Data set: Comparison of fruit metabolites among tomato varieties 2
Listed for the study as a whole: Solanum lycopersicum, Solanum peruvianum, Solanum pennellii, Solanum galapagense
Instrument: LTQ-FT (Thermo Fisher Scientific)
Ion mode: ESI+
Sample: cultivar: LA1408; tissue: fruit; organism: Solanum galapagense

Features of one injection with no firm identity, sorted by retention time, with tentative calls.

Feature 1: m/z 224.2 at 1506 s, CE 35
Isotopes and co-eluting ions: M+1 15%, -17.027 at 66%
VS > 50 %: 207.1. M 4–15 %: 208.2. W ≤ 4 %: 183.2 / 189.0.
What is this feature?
Ion formula probably C10H26NO4+. This ion alone may not settle the call.

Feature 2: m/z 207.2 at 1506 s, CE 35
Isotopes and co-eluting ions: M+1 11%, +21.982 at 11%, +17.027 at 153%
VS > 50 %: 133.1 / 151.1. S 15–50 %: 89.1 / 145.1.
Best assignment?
Ion formula probably C10H23O4+. This scan alone may not settle the call.

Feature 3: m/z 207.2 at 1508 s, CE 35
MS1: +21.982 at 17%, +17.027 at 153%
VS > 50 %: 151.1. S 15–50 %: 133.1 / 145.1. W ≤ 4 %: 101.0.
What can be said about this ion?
Ion formula probably C10H23O4+. This scan alone may not settle the call.

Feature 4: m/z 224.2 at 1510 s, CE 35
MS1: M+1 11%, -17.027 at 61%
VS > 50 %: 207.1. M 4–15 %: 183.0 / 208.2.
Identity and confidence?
Ion formula probably C10H26NO4+. This ion alone may not settle the call.

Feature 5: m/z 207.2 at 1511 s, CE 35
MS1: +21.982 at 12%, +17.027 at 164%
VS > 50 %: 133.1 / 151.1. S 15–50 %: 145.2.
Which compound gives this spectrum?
Ion formula probably C10H23O4+. This scan alone may not settle the call.

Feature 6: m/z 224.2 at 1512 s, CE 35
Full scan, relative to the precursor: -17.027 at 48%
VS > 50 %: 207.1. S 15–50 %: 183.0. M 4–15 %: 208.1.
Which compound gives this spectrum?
Ion formula probably C10H26NO4+. This ion alone may not settle the call.

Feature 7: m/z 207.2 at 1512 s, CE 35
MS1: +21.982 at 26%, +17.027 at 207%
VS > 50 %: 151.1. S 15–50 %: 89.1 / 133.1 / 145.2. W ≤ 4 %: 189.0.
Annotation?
Ion formula probably C10H23O4+. This scan alone may not settle the call.

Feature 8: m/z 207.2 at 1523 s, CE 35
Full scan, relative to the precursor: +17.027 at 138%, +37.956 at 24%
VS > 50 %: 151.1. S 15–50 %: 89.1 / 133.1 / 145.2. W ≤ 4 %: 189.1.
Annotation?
Ion formula probably C10H23O4+. This scan alone may not settle the call.
